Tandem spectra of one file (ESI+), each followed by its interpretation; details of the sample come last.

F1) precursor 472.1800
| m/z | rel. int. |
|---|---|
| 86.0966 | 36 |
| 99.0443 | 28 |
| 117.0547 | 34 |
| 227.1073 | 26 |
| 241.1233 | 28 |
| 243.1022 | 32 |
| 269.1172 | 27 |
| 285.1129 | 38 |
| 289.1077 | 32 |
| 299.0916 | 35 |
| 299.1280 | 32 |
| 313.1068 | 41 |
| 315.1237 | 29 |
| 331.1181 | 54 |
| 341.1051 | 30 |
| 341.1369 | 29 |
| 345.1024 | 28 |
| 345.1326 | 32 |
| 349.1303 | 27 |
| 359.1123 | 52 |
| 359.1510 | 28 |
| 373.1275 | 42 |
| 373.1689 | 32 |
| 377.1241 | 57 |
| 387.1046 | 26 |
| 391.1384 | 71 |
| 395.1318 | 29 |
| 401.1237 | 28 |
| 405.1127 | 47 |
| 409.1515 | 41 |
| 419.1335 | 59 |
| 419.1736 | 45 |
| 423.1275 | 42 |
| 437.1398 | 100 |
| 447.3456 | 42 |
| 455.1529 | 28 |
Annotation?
Ion formula C21H30NO11+; adduct and structure open. RT 282 s.
Peak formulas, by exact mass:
  99.0443 = C5H7O2+
  117.0547 = C5H9O3+
  227.1073 = C15H15O2+
  241.1233 = C16H17O2+
  243.1022 = C15H15O3+
  289.1077 = C16H17O5+ loss of C5H13NO6
  299.1280 = C18H19O4+ loss of C3H11NO7
  313.1068 = C18H17O5+ loss of C3H13NO6
  315.1237 = C18H19O5+ loss of C3H11NO6
  331.1181 = C18H19O6+ loss of C3H11NO5
  359.1123 = C19H19O7+ loss of C2H11NO4
  373.1275 = C20H21O7+ loss of CH9NO4
  377.1241 = C19H21O8+ loss of C2H9NO3
  391.1384 = C20H23O8+ loss of CH7NO3
  401.1237 = C21H21O8+ loss of H9NO3
  419.1335 = C21H23O9+ loss of 2 H2O + NH3

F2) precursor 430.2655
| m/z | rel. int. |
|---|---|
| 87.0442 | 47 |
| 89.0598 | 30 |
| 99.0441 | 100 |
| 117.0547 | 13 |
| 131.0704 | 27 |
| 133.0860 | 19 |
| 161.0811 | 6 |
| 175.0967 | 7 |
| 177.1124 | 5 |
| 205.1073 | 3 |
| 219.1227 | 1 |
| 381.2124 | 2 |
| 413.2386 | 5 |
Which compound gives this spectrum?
[M+NH4]+ of C18H36O10; a weak lead is COC(=O)CCOCCOCCOCCOCCOCCOCCOCCO or something close to it. RT 280 s.
Peak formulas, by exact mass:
  87.0442 = C4H7O2+
  89.0598 = C4H9O2+
  99.0441 = C5H7O2+
  117.0547 = C5H9O3+
  131.0704 = C6H11O3+
  133.0860 = C6H13O3+
  161.0811 = C7H13O4+
  175.0967 = C8H15O4+
  177.1124 = C8H17O4+
  413.2386 = C18H37O10+ loss of NH3
Candidates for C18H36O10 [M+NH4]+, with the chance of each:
  COC(=O)CCOCCOCCOCCOCCOCCOCCOCCO: 27%
  something else: 73%

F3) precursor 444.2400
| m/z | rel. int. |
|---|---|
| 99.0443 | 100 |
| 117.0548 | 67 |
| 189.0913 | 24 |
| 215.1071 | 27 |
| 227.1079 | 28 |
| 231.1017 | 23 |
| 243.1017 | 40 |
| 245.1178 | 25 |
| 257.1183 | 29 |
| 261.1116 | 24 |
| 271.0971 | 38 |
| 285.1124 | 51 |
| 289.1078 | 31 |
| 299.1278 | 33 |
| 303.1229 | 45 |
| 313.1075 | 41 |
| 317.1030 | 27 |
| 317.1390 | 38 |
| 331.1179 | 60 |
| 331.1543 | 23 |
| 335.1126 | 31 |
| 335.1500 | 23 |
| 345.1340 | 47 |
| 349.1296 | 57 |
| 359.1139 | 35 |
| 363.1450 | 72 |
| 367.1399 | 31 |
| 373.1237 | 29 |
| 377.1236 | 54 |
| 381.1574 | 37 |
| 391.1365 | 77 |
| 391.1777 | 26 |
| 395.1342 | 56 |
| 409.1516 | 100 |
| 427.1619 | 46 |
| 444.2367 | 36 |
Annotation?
Low-mass fragments fit 117.0548 C5H9O3+, 99.0443 C5H7O2+. RT 286 s.

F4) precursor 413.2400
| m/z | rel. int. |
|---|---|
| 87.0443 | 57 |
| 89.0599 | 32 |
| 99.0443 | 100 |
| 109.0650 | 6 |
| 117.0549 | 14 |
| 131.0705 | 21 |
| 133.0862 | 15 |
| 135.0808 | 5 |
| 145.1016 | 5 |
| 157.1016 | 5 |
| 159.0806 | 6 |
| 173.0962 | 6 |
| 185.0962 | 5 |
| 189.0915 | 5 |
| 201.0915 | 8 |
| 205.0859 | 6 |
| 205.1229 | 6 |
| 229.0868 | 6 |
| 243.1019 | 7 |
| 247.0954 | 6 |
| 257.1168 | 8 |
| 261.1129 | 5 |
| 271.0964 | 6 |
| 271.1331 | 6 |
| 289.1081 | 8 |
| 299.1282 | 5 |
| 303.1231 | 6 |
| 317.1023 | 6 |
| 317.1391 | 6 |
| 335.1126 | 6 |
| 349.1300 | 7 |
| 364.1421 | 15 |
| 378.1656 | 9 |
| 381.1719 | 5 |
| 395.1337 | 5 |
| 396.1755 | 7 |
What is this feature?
[M+H]+ of C18H36O10; a weak lead is COC(=O)CCOCCOCCOCCOCCOCCOCCOCCO or something close to it. RT 282 s.
Peak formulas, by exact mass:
  87.0443 = C4H7O2+
  89.0599 = C4H9O2+
  99.0443 = C5H7O2+
  109.0650 = C7H9O+
  117.0549 = C5H9O3+
  131.0705 = C6H11O3+
  133.0862 = C6H13O3+
  135.0808 = C9H11O+
  145.1016 = C11H13+
  157.1016 = C12H13+
  159.0806 = C11H11O+
  173.0962 = C12H13O+
  185.0962 = C13H13O+
  189.0915 = C12H13O2+
  201.0915 = C13H13O2+
  205.0859 = C12H13O3+
  205.1229 = C13H17O2+
Candidates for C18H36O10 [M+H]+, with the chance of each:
  COC(=O)CCOCCOCCOCCOCCOCCOCCOCCO: 40%
  something else: 60%

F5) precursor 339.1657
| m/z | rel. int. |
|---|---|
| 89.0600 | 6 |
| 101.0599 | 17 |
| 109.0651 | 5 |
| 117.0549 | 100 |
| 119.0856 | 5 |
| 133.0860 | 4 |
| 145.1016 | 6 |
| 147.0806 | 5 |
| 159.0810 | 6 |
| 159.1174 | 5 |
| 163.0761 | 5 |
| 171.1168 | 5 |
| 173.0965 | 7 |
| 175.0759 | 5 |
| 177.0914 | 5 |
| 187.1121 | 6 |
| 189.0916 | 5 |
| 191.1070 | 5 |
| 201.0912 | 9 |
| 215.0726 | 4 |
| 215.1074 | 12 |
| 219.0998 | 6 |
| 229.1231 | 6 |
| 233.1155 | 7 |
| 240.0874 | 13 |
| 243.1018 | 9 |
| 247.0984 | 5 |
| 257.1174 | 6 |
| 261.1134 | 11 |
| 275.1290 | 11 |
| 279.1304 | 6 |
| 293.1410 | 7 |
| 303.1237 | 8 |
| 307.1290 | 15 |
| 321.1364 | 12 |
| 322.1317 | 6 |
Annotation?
Ion formula probably C14H27O9+. This ion alone may not settle the call. RT 287 s.
Peak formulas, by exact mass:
  89.0600 = C4H9O2+
  101.0599 = C5H9O2+
  109.0651 = C7H9O+
  117.0549 = C5H9O3+
  119.0856 = C9H11+
  133.0860 = C6H13O3+
  145.1016 = C11H13+ loss of C3H14O9
  147.0806 = C10H11O+ loss of C4H16O8
  159.0810 = C11H11O+ loss of C3H16O8
  159.1174 = C12H15+ loss of C2H12O9
  163.0761 = C10H11O2+ loss of C4H16O7
  171.1168 = C13H15+ loss of CH12O9
  173.0965 = C12H13O+ loss of C2H14O8
  175.0759 = C11H11O2+ loss of C3H16O7
  177.0914 = C11H13O2+ loss of C3H14O7
  187.1121 = C13H15O+ loss of CH12O8
  189.0916 = C12H13O2+ loss of C2H14O7
  191.1070 = C12H15O2+ loss of C2H12O7

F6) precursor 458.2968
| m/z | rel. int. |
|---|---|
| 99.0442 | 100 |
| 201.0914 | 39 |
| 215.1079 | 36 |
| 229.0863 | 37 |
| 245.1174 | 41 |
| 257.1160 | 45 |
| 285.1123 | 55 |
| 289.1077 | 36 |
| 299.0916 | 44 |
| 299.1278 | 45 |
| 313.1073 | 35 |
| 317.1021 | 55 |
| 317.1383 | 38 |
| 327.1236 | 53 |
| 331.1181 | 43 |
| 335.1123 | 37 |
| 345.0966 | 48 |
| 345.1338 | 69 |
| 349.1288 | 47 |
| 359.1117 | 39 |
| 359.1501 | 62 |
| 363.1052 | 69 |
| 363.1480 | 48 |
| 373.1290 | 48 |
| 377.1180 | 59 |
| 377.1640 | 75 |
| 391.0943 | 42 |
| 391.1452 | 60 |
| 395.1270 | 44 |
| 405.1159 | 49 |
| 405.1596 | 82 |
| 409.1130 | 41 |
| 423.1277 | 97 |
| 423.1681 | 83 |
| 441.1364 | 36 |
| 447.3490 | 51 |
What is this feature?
Ion formula C20H44NO10+; adduct and structure open. A better scan would help confirm this. Much of the strong signal is not assigned to this ion. RT 283 s.

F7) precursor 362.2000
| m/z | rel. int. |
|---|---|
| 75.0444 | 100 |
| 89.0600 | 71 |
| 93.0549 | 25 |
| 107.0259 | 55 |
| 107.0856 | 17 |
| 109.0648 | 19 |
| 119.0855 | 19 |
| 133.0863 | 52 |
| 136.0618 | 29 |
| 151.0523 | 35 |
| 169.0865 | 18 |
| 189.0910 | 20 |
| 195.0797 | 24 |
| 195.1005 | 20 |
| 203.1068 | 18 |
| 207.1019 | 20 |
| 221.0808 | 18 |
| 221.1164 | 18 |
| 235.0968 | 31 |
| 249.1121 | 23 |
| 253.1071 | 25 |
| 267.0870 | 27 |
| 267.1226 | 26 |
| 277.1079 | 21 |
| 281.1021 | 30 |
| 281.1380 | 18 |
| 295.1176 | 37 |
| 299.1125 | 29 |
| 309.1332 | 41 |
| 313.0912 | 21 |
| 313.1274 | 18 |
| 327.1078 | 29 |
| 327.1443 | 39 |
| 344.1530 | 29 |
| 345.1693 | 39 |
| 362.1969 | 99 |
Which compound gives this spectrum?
Low-mass fragments fit 169.0865 C9H13O3+, 136.0618 C5H6N5+, 133.0863 C6H13O3+, 119.0855 C9H11+, 109.0648 C7H9O+, 107.0856 C8H11+, 93.0549 C3H9O3+, 89.0600 C4H9O2+, 75.0444 C3H7O2+. RT 289 s.

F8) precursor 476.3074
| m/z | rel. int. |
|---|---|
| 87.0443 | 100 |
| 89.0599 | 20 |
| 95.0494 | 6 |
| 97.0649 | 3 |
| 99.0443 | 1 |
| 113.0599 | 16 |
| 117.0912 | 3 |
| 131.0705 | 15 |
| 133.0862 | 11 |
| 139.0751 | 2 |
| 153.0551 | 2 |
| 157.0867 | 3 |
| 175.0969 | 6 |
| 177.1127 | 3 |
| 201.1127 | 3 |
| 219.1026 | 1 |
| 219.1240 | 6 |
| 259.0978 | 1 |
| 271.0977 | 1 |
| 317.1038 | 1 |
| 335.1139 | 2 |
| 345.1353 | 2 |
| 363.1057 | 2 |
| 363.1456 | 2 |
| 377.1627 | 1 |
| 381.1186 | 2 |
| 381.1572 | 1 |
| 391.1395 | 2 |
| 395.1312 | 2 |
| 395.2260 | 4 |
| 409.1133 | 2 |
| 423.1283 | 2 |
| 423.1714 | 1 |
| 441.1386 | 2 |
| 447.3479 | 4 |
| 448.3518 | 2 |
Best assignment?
[M+NH4]+ of C20H42O11, probably decaethylene glycol, OCCOCCOCCOCCOCCOCCOCCOCCOCCOCCO. Class: Organooxygen compounds. RT 285 s.
Peak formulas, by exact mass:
  87.0443 = C4H7O2+
  89.0599 = C4H9O2+ from *CCOCCO
  95.0494 = C6H7O+
  113.0599 = C6H9O2+
  131.0705 = C6H11O3+
  133.0862 = C6H13O3+ from *CCOCCOCCO
  175.0969 = C8H15O4+
  219.1240 = C10H19O5+
Candidates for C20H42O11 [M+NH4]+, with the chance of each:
  decaethylene glycol, OCCOCCOCCOCCOCCOCCOCCOCCOCCOCCO: 72%
  COC(COCCOCCOCCOCCOCCOCCOCCOCCO)OC: 3%
  something else: 25%

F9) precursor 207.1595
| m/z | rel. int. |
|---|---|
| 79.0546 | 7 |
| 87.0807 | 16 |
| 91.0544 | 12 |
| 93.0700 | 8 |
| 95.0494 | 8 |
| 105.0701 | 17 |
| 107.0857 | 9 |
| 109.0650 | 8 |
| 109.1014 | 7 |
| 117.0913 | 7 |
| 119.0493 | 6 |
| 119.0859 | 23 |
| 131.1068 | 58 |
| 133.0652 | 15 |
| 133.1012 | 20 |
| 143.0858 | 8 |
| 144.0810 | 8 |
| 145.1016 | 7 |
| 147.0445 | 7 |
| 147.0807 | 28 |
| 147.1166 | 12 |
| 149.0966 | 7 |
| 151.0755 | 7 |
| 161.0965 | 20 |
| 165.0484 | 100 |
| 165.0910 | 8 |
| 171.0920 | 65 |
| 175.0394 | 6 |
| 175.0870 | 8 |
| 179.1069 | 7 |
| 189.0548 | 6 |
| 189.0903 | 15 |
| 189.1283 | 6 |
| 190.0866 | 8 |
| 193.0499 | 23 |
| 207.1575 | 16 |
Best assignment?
Ion formula C10H23O4+; adduct and structure open. A better scan would help confirm this. Much of the strong signal is not assigned to this ion. RT 282 s.

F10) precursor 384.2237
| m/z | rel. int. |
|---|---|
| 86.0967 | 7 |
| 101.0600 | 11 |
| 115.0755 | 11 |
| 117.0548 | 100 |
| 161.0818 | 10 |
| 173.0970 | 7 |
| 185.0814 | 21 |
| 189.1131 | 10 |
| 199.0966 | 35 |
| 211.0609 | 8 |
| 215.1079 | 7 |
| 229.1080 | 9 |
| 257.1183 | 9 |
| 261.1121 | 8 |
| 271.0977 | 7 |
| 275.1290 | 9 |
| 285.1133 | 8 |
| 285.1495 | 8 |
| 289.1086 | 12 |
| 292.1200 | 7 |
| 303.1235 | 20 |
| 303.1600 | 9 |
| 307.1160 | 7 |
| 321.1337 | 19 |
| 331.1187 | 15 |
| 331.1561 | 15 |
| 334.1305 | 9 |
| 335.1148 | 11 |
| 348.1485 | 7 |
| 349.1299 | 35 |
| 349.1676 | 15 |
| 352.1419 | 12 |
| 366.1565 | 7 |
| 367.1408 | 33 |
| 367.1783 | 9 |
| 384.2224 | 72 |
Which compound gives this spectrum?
Likely formula C16H30O9 ([M+NH4]+, ion C16H34NO9+). RT 286 s.

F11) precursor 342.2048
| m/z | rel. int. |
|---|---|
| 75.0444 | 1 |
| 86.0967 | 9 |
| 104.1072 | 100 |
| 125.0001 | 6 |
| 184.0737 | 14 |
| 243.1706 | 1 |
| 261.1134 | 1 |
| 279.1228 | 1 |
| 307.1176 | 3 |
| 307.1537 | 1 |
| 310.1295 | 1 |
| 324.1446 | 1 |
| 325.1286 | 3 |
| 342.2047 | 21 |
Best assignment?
Likely formula C14H32NO6P ([M+H]+, ion C14H33NO6P+). Class: Glycerophospholipids. RT 280 s.
Peak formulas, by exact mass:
  86.0967 = C5H12N+
  104.1072 = C5H14NO+
  125.0001 = C2H6O4P+
  184.0737 = C5H15NO4P+ loss of C9H18O2
  342.2047 = precursor
Candidates, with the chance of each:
  CCCCCCOCC(O)COP(=O)([O-])OCC[N+](C)(C)C as [M+H]+ (in silico): 14%
  CCCOCC(COP(=O)(O)OCC[N+](C)(C)C)OCCC as [M+H]+: 5%
  CCCCCCOC(CO)COP(=O)([O-])OCC[N+](C)(C)C as [M+H]+ (in silico): 3%
  something else: 78%

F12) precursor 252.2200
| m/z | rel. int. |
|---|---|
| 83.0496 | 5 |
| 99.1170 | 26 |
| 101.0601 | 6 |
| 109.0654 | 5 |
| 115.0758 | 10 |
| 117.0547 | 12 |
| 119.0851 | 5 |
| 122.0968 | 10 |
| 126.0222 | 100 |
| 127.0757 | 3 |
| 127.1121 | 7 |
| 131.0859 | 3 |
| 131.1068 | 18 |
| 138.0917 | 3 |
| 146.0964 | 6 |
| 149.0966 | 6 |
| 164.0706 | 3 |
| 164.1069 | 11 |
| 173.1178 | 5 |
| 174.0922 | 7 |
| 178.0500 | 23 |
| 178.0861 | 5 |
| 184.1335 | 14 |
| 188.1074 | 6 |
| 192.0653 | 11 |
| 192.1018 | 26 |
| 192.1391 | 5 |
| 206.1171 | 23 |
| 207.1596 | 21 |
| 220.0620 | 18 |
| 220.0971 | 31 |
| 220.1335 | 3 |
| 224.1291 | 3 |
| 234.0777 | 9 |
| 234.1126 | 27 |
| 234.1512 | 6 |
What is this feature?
Unknown. RT 281 s.

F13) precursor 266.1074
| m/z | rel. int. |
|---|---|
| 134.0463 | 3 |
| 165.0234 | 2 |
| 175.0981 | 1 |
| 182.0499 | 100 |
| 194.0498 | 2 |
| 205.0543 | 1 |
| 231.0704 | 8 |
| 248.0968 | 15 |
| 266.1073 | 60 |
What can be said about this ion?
[M+H]+ of C11H15N5OS, probably CSc1nc(NCC=C(C)CO)c2[nH]cnc2n1. Class: Imidazopyrimidines. RT 282 s.
Peak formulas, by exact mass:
  182.0499 = C6H8N5S+ from *Nc1nc(SC)nc2nc[nH]c12
  231.0704 = C11H11N4S+ loss of H2O + NH3
  248.0968 = C11H14N5S+ loss of H2O
  266.1073 = precursor
Candidates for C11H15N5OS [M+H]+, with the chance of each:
  CSc1nc(NCC=C(C)CO)c2[nH]cnc2n1: 80%
  something else: 20%

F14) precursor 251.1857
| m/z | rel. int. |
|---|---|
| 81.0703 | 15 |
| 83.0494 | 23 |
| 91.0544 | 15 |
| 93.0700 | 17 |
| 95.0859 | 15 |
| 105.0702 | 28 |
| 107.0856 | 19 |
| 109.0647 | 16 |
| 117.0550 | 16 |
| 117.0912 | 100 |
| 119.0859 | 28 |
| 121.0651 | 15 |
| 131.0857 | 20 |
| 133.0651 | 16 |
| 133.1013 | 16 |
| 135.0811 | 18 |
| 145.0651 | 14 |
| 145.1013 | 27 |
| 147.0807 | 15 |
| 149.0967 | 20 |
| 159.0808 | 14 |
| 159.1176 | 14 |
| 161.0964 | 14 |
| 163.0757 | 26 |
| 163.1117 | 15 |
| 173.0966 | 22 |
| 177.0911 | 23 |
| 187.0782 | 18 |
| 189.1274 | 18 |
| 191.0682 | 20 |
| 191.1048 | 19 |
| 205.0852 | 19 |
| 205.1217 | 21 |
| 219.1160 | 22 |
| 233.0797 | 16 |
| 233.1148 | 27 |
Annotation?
Low-mass fragments fit 117.0912 C6H13O2+. Formula candidates: C12H27O5+, score 0.37. RT 281 s.

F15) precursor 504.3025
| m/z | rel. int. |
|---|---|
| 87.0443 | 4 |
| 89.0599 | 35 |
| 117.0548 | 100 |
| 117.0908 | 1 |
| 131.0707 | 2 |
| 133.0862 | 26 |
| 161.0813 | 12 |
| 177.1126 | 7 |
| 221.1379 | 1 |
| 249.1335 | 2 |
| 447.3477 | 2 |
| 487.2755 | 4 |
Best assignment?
[M+NH4]+ of C21H42O12, probably COC(=O)COCCOCCOCCOCCOCCOCCOCCOCCOCCO. Class: Carboxylic acids and derivatives. RT 287 s.
Peak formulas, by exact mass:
  89.0599 = C4H9O2+ from *CCOCCO
  117.0548 = C5H9O3+
  133.0862 = C6H13O3+ from *CCOCCOCCO
  161.0813 = C7H13O4+
  177.1126 = C8H17O4+ from *CCOCCOCCOCCO
  487.2755 = C21H43O12+ loss of NH3
Candidates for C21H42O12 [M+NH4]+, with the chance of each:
  COC(=O)COCCOCCOCCOCCOCCOCCOCCOCCOCCO: 78%
  something else: 22%

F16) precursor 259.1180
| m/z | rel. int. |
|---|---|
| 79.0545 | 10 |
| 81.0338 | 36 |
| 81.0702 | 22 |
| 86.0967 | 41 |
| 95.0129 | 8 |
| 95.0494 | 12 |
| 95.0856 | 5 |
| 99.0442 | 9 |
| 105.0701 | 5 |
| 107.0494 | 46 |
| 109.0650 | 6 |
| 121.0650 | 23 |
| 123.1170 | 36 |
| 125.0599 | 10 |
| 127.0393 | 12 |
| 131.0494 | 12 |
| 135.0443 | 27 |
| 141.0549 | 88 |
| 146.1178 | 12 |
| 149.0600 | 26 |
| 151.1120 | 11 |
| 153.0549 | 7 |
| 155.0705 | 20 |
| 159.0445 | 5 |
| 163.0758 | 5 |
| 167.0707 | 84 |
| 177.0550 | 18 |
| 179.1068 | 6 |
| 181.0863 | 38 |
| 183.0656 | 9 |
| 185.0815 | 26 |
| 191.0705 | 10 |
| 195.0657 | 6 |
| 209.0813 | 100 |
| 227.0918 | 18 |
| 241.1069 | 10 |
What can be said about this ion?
Losses from the precursor: H2O to 241.1069, CH4O to 227.0918. Low-mass fragments fit 167.0707 C9H11O3+, 155.0705 C8H11O3+, 153.0549 C8H9O3+, 151.1120 C10H15O+, 141.0549 C7H9O3+, 127.0393 C6H7O3+, 125.0599 C7H9O2+, 123.1170 C9H15+, 121.0650 C8H9O+, 109.0650 C7H9O+, 107.0494 C7H7O+, 105.0701 C8H9+, 99.0442 C5H7O2+, 95.0856 C7H11+, 95.0494 C6H7O+, 95.0129 C5H3O2+, 86.0967 C5H12N+, 81.0702 C6H9+, 81.0338 C5H5O+, 79.0545 C6H7+. RT 290 s.

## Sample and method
Source given for the study: environmental samples
MS platform: Q Exactive
Sample: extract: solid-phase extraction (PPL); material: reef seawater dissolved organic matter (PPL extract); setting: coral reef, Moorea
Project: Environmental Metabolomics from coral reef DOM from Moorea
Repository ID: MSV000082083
